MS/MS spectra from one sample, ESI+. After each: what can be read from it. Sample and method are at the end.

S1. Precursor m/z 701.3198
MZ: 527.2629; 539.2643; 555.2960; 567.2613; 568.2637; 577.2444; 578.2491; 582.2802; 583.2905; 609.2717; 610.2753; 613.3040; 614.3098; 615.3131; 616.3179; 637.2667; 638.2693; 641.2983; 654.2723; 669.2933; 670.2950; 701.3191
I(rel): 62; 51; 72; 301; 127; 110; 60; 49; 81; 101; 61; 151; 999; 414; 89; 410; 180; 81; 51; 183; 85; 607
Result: Mass differences fit CH4O to 669.2933. C38H45N4O9+; most likely C38H44N4O9 as [M+H]+. No structure assigned. Class: Tetrapyrroles and derivatives. tR 5.0 min.

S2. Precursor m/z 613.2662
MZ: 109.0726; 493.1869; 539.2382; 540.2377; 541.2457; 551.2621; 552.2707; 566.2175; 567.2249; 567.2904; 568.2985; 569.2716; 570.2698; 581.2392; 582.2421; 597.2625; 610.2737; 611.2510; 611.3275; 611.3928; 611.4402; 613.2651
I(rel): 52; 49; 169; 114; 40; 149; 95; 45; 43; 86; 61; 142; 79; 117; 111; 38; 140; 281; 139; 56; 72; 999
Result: Mass differences fit CH4O to 581.2392, C2H6O to 567.2249. Best ion formula, uncertain: C34H37N4O7+. This scan alone may not settle the call. tR 4.7 min.

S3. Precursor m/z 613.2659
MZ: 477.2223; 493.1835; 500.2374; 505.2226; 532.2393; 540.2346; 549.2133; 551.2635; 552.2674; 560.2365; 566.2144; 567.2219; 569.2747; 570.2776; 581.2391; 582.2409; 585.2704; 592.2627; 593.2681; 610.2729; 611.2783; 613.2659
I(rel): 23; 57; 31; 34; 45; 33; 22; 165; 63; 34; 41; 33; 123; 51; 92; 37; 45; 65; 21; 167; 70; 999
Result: Mass differences fit CO to 585.2704, CH4O to 581.2391, CO2 to 569.2747, C2H6O to 567.2219. Formula: undetermined. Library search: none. tR 4.6 min.

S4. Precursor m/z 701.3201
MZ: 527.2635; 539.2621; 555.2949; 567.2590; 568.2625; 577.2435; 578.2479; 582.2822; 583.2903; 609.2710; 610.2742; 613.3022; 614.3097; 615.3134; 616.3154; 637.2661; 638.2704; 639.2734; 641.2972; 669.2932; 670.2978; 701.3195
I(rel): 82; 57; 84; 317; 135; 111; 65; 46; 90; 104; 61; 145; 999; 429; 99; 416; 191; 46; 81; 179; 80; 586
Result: Mass differences fit CH4O to 669.2932. C38H45N4O9+; most likely C38H44N4O9 as [M+H]+. No structure assigned. Class: Tetrapyrroles and derivatives. tR 5.0 min.

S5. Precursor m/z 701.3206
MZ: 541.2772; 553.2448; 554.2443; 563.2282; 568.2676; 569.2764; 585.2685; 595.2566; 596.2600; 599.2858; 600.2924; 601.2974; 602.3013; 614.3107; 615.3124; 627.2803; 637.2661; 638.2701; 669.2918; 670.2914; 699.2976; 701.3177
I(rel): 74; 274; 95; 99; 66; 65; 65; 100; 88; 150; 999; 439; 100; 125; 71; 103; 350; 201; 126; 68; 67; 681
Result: Mass differences fit CH4O to 669.2918. Best ion formula, uncertain: C38H45N4O9+. tR 4.5 min.

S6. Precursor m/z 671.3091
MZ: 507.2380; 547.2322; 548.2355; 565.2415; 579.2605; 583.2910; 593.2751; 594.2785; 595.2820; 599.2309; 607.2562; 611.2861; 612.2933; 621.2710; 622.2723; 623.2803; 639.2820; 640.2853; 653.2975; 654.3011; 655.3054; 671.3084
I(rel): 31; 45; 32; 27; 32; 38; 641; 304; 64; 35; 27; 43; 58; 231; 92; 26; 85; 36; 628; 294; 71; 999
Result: Mass differences fit H2O to 653.2975, CH4O to 639.2820. Best ion formula, uncertain: C37H43N4O8+. tR 4.7 min.

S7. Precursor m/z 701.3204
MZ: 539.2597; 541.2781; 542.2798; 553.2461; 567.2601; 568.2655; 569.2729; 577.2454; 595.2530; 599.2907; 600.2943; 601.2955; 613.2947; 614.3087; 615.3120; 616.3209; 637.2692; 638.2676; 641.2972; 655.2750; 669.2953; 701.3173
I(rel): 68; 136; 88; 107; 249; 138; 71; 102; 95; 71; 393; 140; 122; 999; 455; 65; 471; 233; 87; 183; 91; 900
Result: C38H45N4O9+; most likely C38H44N4O9 as [M+H]+. No structure assigned. tR 4.6 min.

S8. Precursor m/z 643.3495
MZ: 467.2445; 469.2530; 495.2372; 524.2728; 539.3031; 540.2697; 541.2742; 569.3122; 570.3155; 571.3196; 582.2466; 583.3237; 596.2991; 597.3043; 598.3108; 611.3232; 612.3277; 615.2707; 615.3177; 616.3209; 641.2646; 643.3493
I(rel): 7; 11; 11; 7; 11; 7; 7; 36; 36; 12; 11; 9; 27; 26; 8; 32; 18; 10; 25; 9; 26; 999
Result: Mass differences fit C2H4 to 615.3177, CH4O to 611.3232. C37H47N4O6+; most likely C37H46N4O6 as [M+H]+. No structure assigned. tR 4.6 min.

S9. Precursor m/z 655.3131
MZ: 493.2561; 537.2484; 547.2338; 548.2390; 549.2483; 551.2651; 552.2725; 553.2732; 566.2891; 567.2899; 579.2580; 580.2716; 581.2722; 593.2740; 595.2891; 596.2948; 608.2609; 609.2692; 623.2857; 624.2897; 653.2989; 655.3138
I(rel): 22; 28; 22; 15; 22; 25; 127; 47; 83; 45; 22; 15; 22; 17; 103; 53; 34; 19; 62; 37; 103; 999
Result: Mass differences fit CH4O to 623.2857, C2H6O to 609.2692, C2H4O2 to 595.2891. Best ion formula, uncertain: C37H43N4O7+. tR 5.0 min.
Possible structures for C37H42N4O7 [M+H]+ (probability): C=Cc1c2[nH]c(c1C)C=C1NC(=C(C(=O)C(=O)OC)c3[nH]c(c(C)c3C(=O)OC)C=c3[nH]c(c(C)c3CC)=C2)C(CCC(=O)OC)C1C 0.07 | C=Cc1c(C)c2cc3[nH]c(cc4nc(c(CC(=O)OC)c5nc(cc1[nH]2)C(C)=C5C(=O)OC)C(CCC(=O)OC)C4C)c(C)c3CCO 0.04 | other 0.89

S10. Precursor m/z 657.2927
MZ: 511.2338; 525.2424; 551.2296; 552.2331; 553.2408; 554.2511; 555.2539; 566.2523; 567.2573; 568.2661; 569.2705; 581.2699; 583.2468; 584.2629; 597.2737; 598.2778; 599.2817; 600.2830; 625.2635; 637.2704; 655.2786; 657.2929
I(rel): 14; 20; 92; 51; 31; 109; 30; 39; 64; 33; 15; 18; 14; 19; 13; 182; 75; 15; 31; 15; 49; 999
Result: Mass differences fit CH4O to 625.2635. C36H41N4O8+; most likely C36H40N4O8 as [M+H]+. No structure assigned. tR 4.3 min.
Possible structures for C36H40N4O8 [M+H]+ (probability): Cc1c2[nH]c(c1CCC(=O)O)C=c1[nH]c(c(CCC(=O)O)c1C)=Cc1[nH]c(c(CCC(=O)O)c1C)C=c1[nH]c(c(CCC(=O)O)c1C)=C2 0.10 | Cc1c2[nH]c(c1CCC(=O)O)C=c1[nH]c(c(CCC(=O)O)c1C)=Cc1[nH]c(c(C)c1CCC(=O)O)C=c1[nH]c(c(CCC(=O)O)c1C)=C2 0.05 | other 0.85

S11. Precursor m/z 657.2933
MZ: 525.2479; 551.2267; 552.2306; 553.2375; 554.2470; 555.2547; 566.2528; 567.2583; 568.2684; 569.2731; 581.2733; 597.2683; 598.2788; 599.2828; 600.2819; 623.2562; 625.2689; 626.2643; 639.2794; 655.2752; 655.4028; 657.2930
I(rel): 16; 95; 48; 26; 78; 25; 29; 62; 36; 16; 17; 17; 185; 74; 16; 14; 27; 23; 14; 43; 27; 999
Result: C36H41N4O8+; most likely C36H40N4O8 as [M+H]+. No structure assigned. tR 4.3 min.

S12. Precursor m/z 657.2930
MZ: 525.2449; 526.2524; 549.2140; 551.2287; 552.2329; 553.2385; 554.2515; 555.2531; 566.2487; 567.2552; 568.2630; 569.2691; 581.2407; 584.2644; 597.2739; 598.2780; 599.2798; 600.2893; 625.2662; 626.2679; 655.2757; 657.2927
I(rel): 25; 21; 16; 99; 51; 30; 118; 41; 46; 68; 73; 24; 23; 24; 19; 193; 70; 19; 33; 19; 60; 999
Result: Mass differences fit CH4O to 625.2662. Best ion formula, uncertain: C36H41N4O8+. tR 4.3 min.
Possible structures for C36H40N4O8 [M+H]+ (probability): Cc1c2[nH]c(c1CCC(=O)O)C=c1[nH]c(c(CCC(=O)O)c1C)=Cc1[nH]c(c(CCC(=O)O)c1C)C=c1[nH]c(c(CCC(=O)O)c1C)=C2 0.10 | Cc1c2[nH]c(c1CCC(=O)O)C=c1[nH]c(c(CCC(=O)O)c1C)=Cc1[nH]c(c(C)c1CCC(=O)O)C=c1[nH]c(c(CCC(=O)O)c1C)=C2 0.05 | other 0.85

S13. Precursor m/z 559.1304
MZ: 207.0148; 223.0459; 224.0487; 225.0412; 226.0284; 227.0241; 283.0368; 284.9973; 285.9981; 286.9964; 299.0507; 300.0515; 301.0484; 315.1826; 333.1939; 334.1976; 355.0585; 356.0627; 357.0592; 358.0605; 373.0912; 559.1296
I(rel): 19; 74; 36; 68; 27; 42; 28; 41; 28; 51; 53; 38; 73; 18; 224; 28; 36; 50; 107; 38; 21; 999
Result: Best ion formula, uncertain: C26H25ClN6NaO3S+. This scan alone may not settle the call. tR 5.0 min.
Possible structures for C26H25ClN6O3S [M+Na]+ (probability): N#CCCN(C1CCCC1)S(=O)(=O)c1ccc(Nc2ncc3c(n2)-c2ccc(Cl)cc2NC(=O)C3)cc1 0.08 | [C-]#[N+]CCN(C1CCCC1)S(=O)(=O)c1ccc(Nc2ncc3c(n2)-c2ccc(Cl)cc2NC(=O)C3)cc1 0.03 | other 0.89

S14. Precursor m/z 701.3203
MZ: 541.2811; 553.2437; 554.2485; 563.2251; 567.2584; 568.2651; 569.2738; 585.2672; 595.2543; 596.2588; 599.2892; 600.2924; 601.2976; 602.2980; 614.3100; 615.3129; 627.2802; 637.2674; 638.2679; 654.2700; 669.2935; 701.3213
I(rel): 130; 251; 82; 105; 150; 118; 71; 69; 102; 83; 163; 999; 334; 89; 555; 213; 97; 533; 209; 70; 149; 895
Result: Mass differences fit CH4O to 669.2935. Best ion formula, uncertain: C38H45N4O9+. tR 4.5 min.

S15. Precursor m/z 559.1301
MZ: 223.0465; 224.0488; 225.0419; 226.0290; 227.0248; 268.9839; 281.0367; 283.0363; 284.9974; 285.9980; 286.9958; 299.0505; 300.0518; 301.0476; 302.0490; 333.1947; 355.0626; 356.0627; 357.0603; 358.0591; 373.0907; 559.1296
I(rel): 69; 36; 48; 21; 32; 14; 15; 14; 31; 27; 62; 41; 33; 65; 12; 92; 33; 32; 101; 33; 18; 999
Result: Best ion formula, uncertain: C26H25ClN6NaO3S+. This scan alone may not settle the call. tR 5.0 min.
Possible structures for C26H25ClN6O3S [M+Na]+ (probability): N#CCCN(C1CCCC1)S(=O)(=O)c1ccc(Nc2ncc3c(n2)-c2ccc(Cl)cc2NC(=O)C3)cc1 0.08 | [C-]#[N+]CCN(C1CCCC1)S(=O)(=O)c1ccc(Nc2ncc3c(n2)-c2ccc(Cl)cc2NC(=O)C3)cc1 0.03 | other 0.89

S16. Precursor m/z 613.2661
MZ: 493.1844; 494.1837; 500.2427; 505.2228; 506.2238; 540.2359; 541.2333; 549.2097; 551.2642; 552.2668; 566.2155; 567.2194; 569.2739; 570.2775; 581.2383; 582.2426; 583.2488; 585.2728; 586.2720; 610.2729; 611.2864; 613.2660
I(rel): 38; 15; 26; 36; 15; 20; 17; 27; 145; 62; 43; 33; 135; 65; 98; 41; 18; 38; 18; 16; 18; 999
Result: Mass differences fit CH4O to 581.2383, CO2 to 569.2739. C34H37N4O7+; most likely C34H36N4O7 as [M+H]+. No structure assigned. tR 4.7 min.

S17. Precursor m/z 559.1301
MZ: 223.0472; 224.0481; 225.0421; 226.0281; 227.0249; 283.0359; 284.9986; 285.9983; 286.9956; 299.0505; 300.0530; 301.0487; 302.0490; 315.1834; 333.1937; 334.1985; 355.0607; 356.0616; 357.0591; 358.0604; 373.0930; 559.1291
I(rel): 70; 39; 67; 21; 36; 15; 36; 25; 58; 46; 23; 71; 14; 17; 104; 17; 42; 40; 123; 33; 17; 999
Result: Best ion formula, uncertain: C26H25ClN6NaO3S+. This scan alone may not settle the call. tR 5.0 min.
Possible structures for C26H25ClN6O3S [M+Na]+ (probability): N#CCCN(C1CCCC1)S(=O)(=O)c1ccc(Nc2ncc3c(n2)-c2ccc(Cl)cc2NC(=O)C3)cc1 0.08 | [C-]#[N+]CCN(C1CCCC1)S(=O)(=O)c1ccc(Nc2ncc3c(n2)-c2ccc(Cl)cc2NC(=O)C3)cc1 0.03 | other 0.89

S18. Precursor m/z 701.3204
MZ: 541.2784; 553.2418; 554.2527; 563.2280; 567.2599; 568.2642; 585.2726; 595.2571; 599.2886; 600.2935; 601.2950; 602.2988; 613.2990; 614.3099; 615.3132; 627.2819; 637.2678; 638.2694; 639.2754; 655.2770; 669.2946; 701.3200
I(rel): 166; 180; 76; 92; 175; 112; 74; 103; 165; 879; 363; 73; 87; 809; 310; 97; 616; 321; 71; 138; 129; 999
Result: Mass differences fit CH4O to 669.2946, C2H6O to 655.2770. Best ion formula, uncertain: C38H45N4O9+. tR 4.5 min.

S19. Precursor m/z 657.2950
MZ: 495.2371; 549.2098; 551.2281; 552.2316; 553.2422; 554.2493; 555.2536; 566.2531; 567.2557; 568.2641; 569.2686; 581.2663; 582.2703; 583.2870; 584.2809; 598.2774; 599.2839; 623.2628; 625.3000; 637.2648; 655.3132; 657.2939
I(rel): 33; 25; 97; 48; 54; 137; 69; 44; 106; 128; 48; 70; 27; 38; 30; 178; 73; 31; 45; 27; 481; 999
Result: Best ion formula, uncertain: C36H41N4O8+. This scan alone may not settle the call. tR 4.4 min.

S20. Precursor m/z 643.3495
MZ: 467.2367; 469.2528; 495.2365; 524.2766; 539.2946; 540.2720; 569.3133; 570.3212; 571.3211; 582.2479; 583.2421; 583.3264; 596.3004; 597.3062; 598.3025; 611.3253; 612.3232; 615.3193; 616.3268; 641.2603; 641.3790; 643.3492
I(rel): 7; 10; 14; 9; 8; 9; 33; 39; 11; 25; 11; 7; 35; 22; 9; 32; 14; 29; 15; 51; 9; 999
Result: Mass differences fit C2H6O to 597.3062, C2H4O2 to 583.3264. C37H47N4O6+; most likely C37H46N4O6 as [M+H]+. No structure assigned. tR 4.6 min.

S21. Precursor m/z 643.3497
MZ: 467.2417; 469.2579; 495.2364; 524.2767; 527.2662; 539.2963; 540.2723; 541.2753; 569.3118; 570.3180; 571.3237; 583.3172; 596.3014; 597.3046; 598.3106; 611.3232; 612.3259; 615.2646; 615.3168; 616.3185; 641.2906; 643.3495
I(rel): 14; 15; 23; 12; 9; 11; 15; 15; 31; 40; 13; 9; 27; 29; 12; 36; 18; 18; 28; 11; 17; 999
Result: Mass differences fit C2H4 to 615.3168, CH4O to 611.3232. C37H47N4O6+; most likely C37H46N4O6 as [M+H]+. No structure assigned. Class: Tetrapyrroles and derivatives. tR 4.6 min.

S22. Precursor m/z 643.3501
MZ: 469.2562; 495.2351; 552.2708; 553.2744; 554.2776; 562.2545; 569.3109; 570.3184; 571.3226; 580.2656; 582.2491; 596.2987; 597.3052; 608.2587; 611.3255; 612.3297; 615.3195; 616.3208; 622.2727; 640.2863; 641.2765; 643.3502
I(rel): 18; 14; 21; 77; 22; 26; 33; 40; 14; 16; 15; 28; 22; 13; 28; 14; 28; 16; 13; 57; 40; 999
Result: Best ion formula, uncertain: C37H47N4O6+. tR 4.7 min.

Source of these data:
Sample origin: Lyngbya semiplena
Mass spectrometer: impact HD
Sample: setting: Panama; material: cyanobacterial biomass; extract: dichloromethane-methanol (2:1)
Dataset: Moorena bouillonii extracts
Tags: Cyanobacterium, Moorena bouillonii
Repository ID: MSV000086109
